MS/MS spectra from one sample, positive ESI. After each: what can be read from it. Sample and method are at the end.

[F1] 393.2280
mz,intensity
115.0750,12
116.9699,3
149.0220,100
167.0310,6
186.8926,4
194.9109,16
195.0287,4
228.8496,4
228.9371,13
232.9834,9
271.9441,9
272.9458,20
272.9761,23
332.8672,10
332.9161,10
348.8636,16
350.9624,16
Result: Best ion formula, uncertain: C22H33O6+. A better scan would help confirm this. RT 0.1 min.

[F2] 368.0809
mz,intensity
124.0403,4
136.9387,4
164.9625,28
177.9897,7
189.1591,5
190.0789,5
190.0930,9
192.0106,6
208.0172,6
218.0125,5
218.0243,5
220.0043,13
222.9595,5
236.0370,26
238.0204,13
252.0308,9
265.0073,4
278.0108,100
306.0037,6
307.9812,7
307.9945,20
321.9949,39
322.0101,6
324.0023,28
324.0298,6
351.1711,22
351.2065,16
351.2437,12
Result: The ion is C17H19KN3O2S+. Another ion of the same compound would help confirm this. RT 0.5 min.

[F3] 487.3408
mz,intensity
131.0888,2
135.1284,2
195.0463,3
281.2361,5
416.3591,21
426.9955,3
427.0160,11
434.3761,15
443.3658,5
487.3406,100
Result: Best ion formula, uncertain: C28H48NaO5+. Another ion of the same compound would help confirm this. RT 1.0 min.

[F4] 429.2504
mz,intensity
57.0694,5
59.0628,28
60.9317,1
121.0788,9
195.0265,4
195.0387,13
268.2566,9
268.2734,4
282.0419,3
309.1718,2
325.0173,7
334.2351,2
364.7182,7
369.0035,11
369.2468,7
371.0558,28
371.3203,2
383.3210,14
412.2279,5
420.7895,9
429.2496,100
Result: Precursor loses NH3 to 412.2279. Low-mass fragments fit 57.0694 C4H9+. RT 1.0 min.

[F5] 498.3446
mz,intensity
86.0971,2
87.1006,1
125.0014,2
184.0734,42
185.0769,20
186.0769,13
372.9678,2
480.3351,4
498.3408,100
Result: Best ion formula, uncertain: C24H51NO7P+. What was isolated is the M+2 isotope of that ion. RT 1.5 min.

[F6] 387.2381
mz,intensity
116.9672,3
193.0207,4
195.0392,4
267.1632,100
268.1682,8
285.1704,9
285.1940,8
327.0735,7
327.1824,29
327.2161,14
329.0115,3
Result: Candidate ion formulas, none certain: C21H31N4O3+ 0.11. RT 1.5 min.

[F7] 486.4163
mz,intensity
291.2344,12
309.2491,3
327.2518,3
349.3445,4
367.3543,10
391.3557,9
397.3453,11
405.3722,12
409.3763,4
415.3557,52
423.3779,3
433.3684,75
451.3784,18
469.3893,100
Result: Candidate ion formulas, none certain: C28H56NO5+ 0.55. If right, neutral C28H52O5, [M+NH4]+. If C28H56NO5+: fragments: 469.3893 C28H53O5+, 451.3784 C28H51O4+, 433.3684 C28H49O3+, 415.3557 C28H47O2+, 405.3722 C27H49O2+, 397.3453 C28H45O+, 391.3557 C26H47O2+, 349.3445 C24H45O+. RT 1.6 min.

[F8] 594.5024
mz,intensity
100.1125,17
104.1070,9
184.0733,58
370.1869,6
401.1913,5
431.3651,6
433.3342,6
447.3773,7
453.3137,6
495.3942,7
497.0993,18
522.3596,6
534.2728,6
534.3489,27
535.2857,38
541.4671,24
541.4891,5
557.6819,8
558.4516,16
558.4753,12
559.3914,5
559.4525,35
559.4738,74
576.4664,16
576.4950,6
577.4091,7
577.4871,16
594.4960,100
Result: Low-mass fragments fit 104.1070 C5H14NO+, 100.1125 C6H14N+. RT 2.0 min.

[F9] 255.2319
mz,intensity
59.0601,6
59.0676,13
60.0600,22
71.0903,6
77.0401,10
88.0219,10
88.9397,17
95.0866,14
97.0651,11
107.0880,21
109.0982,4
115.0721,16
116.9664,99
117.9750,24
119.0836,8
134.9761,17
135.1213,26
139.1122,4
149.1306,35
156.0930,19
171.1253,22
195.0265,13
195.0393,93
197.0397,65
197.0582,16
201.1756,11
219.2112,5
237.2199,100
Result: C16H31O2+; most likely C16H30O2 as [M+H]+. No structure assigned. Some main peaks are unassigned, so the spectrum may be mixed. RT 2.3 min.

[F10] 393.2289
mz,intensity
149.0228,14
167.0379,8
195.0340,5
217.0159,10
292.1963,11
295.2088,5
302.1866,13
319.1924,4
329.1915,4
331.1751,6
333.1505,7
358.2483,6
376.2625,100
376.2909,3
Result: Best ion formula, uncertain: C22H33O6+. A better scan would help confirm this. RT 2.3 min.

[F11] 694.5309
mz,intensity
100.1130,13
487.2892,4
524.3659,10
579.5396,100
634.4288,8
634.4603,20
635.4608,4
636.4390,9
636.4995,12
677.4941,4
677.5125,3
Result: Best ion formula, uncertain: C37H77NO8P+. A better scan would help confirm this. RT 2.4 min.

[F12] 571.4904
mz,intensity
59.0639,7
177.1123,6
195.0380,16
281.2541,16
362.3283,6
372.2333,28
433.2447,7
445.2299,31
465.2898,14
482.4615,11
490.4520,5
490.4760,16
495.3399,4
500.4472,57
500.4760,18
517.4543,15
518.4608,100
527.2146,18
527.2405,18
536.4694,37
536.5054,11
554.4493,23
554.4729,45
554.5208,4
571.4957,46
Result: The ion is C34H67O6+. Another ion of the same compound would help confirm this. RT 3.4 min.

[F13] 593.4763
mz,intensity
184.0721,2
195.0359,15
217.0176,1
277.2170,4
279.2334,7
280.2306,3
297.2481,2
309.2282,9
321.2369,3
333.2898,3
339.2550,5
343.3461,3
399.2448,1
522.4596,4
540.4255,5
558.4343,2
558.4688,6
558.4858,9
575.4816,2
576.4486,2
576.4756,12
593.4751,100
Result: Best ion formula, uncertain: C36H65O6+. A better scan would help confirm this. RT 3.4 min.

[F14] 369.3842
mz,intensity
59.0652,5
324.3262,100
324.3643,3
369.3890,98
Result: Candidate ion formulas, none certain: C23H49N2O+ 0.27. RT 3.8 min.

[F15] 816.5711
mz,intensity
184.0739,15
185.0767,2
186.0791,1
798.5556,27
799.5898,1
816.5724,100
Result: Best ion formula, uncertain: C44H83NO10P+. This spectrum alone may not be enough to confirm it. RT 3.9 min.

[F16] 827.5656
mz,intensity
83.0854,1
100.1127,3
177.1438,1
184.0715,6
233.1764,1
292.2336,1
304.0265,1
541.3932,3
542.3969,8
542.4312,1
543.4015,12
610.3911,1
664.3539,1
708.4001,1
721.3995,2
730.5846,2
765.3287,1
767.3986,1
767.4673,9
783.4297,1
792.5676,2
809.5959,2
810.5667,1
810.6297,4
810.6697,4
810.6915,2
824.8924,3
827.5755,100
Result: Low-mass fragments fit 100.1127 C6H14N+, 83.0854 C6H11+. RT 4.4 min.

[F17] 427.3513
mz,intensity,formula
59.0634,2,
163.1127,2,C11H15O+
165.0907,40,C10H13O2+
177.0892,3,
189.1249,2,C8H17N2O3+
191.1063,5,C12H15O2+
203.1101,3,
205.1234,5,C13H17O2+
219.1389,3,C14H19O2+
232.9874,3,
233.1568,3,
262.9805,3,
275.1996,2,
289.2243,3,
321.0375,2,
322.2598,2,
324.3374,2,
324.9052,2,
344.9816,3,
345.2807,4,C23H37O2+
366.9704,2,
371.3005,3,
392.3334,4,
399.3599,2,C23H47N2O3+
409.3424,4,C24H45N2O3+
410.3350,38,
410.4015,4,
427.3561,100,precursor
Result: Best ion formula, uncertain: C24H47N2O4+. RT 5.0 min.

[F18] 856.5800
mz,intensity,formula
59.0613,7,
184.0714,89,
185.0730,16,
526.3391,5,
550.3347,13,
577.5069,7,
577.5239,5,
578.4892,5,
578.5123,22,C36H68NO4+
579.4859,7,
579.5187,100,C40H67O2+
628.2767,8,
631.4166,19,C37H60O6P+
662.5143,8,
711.4646,16,C42H66NO6P+•
723.5428,8,
730.5334,6,C47H73NO3P+
752.5146,48,
757.5474,6,
769.4570,6,
796.4656,23,
796.4964,9,
798.5123,12,C46H73NO8P+
798.5590,51,C48H79O7P+•
798.6140,9,
812.5256,9,C47H75NO8P+
812.5759,6,
839.5535,6,
Result: C50H83NO8P+; most likely C50H84NO9P as [M+H-H2O]+. No structure assigned. RT 5.7 min.

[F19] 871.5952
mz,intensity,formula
88.0778,5,
184.0706,5,
184.0860,1,
542.4978,1,
666.4670,6,C41H65NO4P+
703.5683,14,
703.6061,2,
725.5245,2,
725.5612,15,
726.5597,2,C45H77NO4P+
756.5303,8,
756.5585,1,
756.5855,2,
767.5334,1,
803.5206,2,C49H74NO6P+•
811.5076,3,
813.5772,2,C49H82O7P+
813.6035,1,
813.6494,5,
813.7324,1,
871.5943,100,precursor
Result: Best ion formula, uncertain: C50H84N2O8P+. Another ion of the same compound would help confirm this. RT 5.8 min.

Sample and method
Organism: Homo sapiens
Study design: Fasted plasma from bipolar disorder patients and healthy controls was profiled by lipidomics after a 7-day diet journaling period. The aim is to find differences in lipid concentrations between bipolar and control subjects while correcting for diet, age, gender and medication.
This injection: material: fasted plasma; method: positive mode QTOF; clinical group: healthy control
Study: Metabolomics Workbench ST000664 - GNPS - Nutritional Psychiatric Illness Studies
